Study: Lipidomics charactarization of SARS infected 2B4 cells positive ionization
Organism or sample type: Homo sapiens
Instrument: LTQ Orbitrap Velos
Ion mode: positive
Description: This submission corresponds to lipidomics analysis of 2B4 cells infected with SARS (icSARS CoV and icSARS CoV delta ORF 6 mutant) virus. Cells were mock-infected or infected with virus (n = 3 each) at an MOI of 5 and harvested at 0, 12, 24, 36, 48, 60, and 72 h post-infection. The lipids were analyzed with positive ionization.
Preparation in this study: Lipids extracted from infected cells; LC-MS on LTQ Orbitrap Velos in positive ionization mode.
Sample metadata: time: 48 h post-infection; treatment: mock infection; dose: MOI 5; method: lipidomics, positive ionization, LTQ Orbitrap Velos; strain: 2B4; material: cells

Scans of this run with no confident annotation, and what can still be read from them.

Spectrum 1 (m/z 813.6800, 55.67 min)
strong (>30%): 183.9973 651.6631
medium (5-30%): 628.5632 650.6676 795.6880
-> Ion formula probably C47H94N2O6P+. This scan alone may not settle the call. Some main peaks are unassigned, so the spectrum may be mixed.

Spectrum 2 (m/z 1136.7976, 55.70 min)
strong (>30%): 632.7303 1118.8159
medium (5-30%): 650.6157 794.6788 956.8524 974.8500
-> Ion formula probably C60H114NO18+. This scan alone may not settle the call. Some main peaks are unassigned, so the spectrum may be mixed.

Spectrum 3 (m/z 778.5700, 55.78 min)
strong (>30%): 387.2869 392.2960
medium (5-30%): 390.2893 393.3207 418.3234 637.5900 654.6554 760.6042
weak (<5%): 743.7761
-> Ion formula probably C45H81NO7P+. This scan alone may not settle the call.

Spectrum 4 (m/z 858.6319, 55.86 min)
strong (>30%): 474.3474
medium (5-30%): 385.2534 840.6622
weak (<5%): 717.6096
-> The ion is C51H89NO7P+. Likely class: Glycerophospholipids. This scan alone may not settle the call.

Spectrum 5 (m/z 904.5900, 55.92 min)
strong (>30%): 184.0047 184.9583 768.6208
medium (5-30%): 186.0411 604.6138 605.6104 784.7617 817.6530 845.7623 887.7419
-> Ion formula probably C47H87NO13P+. This ion alone may not settle the call.

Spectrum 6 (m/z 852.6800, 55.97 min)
strong (>30%): 183.9922 711.6259 [C47H83O4+]
medium (5-30%): 184.9542 579.5518 653.5457 [C36H78O7P+] 792.6238 [C47H87NO6P+] 793.5754 835.5380
weak (<5%): 710.5870 834.4351
-> Ion formula probably C50H95NO7P+. This scan alone may not settle the call.

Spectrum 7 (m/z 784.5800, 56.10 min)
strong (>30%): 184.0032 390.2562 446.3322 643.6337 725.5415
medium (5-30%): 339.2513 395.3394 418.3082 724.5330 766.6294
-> Ion formula probably C44H83NO8P+.

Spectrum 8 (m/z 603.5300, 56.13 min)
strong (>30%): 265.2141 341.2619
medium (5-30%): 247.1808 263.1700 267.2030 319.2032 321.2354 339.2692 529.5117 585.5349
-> The ion is C39H71O4+. This scan alone may not settle the call.
